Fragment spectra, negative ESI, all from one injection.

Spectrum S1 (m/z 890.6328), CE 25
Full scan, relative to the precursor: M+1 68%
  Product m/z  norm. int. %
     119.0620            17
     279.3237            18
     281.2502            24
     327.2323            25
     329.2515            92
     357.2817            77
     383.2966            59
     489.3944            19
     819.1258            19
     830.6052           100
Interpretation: Best ion formula, uncertain: C51H89NO9P-. A better scan would help confirm this. It comes off at 672 s.

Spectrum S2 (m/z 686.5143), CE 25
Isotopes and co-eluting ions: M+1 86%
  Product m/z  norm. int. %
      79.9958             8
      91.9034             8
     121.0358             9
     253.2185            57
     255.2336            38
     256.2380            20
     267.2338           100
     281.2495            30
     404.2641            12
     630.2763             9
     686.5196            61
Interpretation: Formula candidates: C40H68N3O6- (score 0.33, explains 60%). It comes off at 673 s.

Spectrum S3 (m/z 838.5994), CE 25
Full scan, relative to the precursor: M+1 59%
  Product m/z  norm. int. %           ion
     259.2436             6     C19H31-
     303.2341           100   C20H31O2-
     331.2660             2
     474.3386             3
     492.3477            14 C25H51NO6P-
     778.5795            31 C45H81NO7P- (C2H4O2 lost)
Interpretation: Likely formula C46H84NO7P ([M+HCOO]-, ion C47H85NO9P-). Likely class: Glycerophospholipids. Estimated probability 0.93. It comes off at 673 s.

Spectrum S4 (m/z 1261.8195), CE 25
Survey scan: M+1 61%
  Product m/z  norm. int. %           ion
      87.0081            32     C3H3O3-
     199.0003            11
     220.2571            11
     290.0893           100  C11H16NO8-
     301.9034            21
     548.9863            12
     634.2094            13
    1203.8850            11
    1261.8126            19   precursor
Interpretation: Tentatively GM3 d18:1/24:1, CCCCCCCCC=CCCCCCCCCCCCCCC(=O)NC(COC1OC(CO)C(OC2OC(CO)C(O)C(OC3(C(=O)O)CC(O)C(NC(C)=O)C(C(O)C(O)CO)O3)C2O)C(O)C1O)C(O)C=CCCCCCCCCCCCCC or a related isomer (C65H118N2O21, [M-H]-). Likely class: Sphingolipids. Estimated probability 0.57. It comes off at 673 s.
Chance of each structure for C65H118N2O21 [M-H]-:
- 0.57 GM3 d18:1/24:1, CCCCCCCCC=CCCCCCCCCCCCCCC(=O)NC(COC1OC(CO)C(OC2OC(CO)C(O)C(OC3(C(=O)O)CC(O)C(NC(C)=O)C(C(O)C(O)CO)O3)C2O)C(O)C1O)C(O)C=CCCCCCCCCCCCCC
- 0.04 GM3 d20:1/22:1, CCCCCCCCC=CCCCCCCCCCCCC(=O)NC(COC1OC(CO)C(OC2OC(CO)C(O)C(OC3(C(=O)O)CC(O)C(NC(C)=O)C(C(O)C(O)CO)O3)C2O)C(O)C1O)C(O)C=CCCCCCCCCCCCCCCC
- 0.39 something else

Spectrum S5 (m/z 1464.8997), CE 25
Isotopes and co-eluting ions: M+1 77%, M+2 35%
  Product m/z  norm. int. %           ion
      87.0079            63
      89.0234            11
     100.0394            10
     101.0233            15
     113.0238             8
     119.0347             5     C4H7O4-
     142.0504             6
     143.0339             7
     150.0545             5
     281.2508             6
     290.0892           100  C11H16NO8-
     488.0001             6
    1173.8185             7 C66H113N2O15-
    1464.8877            27   precursor
Interpretation: Likely formula C73H131N3O26 ([M-H]-, ion C73H130N3O26-). Estimated probability 0.74. It comes off at 674 s.
Chance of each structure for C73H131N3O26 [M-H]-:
- 0.30 GM2 d18:1/24:1, CCCCCCCCC=CCCCCCCCCCCCCCC(=O)NC(COC1OC(CO)C(OC2OC(CO)C(OC3OC(CO)C(O)C(O)C3NC(C)=O)C(OC3(C(=O)O)CC(O)C(NC(C)=O)C(C(O)C(O)CO)O3)C2O)C(O)C1O)C(O)C=CCCCCCCCCCCCCC
- 0.10 GM2 d20:0/22:2, CCCCCC=CCC=CCCCCCCCCCCCC(=O)NC(COC1OC(CO)C(OC2OC(CO)C(OC3OC(CO)C(O)C(O)C3NC(C)=O)C(OC3(C(=O)O)CC(O)C(NC(C)=O)C(C(O)C(O)CO)O3)C2O)C(O)C1O)C(O)CCCCCCCCCCCCCCCCC
- 0.60 something else

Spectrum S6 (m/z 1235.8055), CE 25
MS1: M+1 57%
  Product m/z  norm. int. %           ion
      87.0080            34
     180.8223            12
     238.9509            12
     277.0096            14
     290.0891           100  C11H16NO8-
     328.9641            12    C7H5O15-
    1235.8110            20   precursor
Interpretation: Tentatively GM3 d18:0/22:1, CCCCCCCCC=CCCCCCCCCCCCC(=O)NC(COC1OC(CO)C(OC2OC(CO)C(O)C(OC3(C(=O)O)CC(O)C(NC(C)=O)C(C(O)C(O)CO)O3)C2O)C(O)C1O)C(O)CCCCCCCCCCCCCCC or a related isomer (C63H116N2O21, [M-H]-). Estimated probability 0.51. It comes off at 675 s.
Chance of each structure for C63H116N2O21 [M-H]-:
- 0.30 GM3 d18:1/22:0, CCCCCCCCCCCCCC=CC(O)C(COC1OC(CO)C(OC2OC(CO)C(O)C(OC3(C(=O)O)CC(O)C(NC(C)=O)C(C(O)C(O)CO)O3)C2O)C(O)C1O)NC(=O)CCCCCCCCCCCCCCCCCCCCC
- 0.18 GM3 d20:1/20:0, CCCCCCCCCCCCCCCC=CC(O)C(COC1OC(CO)C(OC2OC(CO)C(O)C(OC3(C(=O)O)CC(O)C(NC(C)=O)C(C(O)C(O)CO)O3)C2O)C(O)C1O)NC(=O)CCCCCCCCCCCCCCCCCCC
- 0.12 GM3 d18:0/22:1, CCCCCCCCC=CCCCCCCCCCCCC(=O)NC(COC1OC(CO)C(OC2OC(CO)C(O)C(OC3(C(=O)O)CC(O)C(NC(C)=O)C(C(O)C(O)CO)O3)C2O)C(O)C1O)C(O)CCCCCCCCCCCCCCC
- 0.10 GM3 d20:0/20:1, CCCCCCCCC=CCCCCCCCCCC(=O)NC(COC1OC(CO)C(OC2OC(CO)C(O)C(OC3(C(=O)O)CC(O)C(NC(C)=O)C(C(O)C(O)CO)O3)C2O)C(O)C1O)C(O)CCCCCCCCCCCCCCCCC
- 0.30 something else

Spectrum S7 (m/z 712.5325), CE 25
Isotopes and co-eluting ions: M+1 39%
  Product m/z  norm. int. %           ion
     135.9242             3
     253.2174             4
     265.2191             6   C17H29O2-
     267.2347            23   C17H31O2-
     279.2340            59   C18H31O2-
     281.2501            22   C18H33O2-
     282.7725             2
     293.2123             5   C18H29O3-
     293.2497           100   C19H33O2-
     436.2873            12
     450.3026             5
     462.3004             3
     532.6570             2
     712.5323            33   precursor
Interpretation: Best ion formula, uncertain: C40H75NO7P-. It comes off at 676 s.

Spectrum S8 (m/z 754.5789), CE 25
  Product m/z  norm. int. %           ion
     140.0114             2
     269.2484             3
     279.2340            48   C18H31O2-
     281.2496           100   C18H33O2-
     283.2655            17   C18H35O2-
     291.2339            47   C19H31O2-
     305.2496            12   C20H33O2-
     307.2654            39   C20H35O2-
     464.3175             2
     472.3206             4 C25H47NO5P-
     480.3101             3
     490.3335             7
     492.3472             4
     754.5739            30   precursor
Interpretation: Likely formula C43H82NO7P ([M-H]-, ion C43H81NO7P-). Likely class: Glycerophospholipids. Estimated probability 0.98. The spectrum may be mixed. It comes off at 678 s.

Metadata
Source: Homo sapiens
Acquired on: ABI Sciex 6600 TripleTOF
Sample: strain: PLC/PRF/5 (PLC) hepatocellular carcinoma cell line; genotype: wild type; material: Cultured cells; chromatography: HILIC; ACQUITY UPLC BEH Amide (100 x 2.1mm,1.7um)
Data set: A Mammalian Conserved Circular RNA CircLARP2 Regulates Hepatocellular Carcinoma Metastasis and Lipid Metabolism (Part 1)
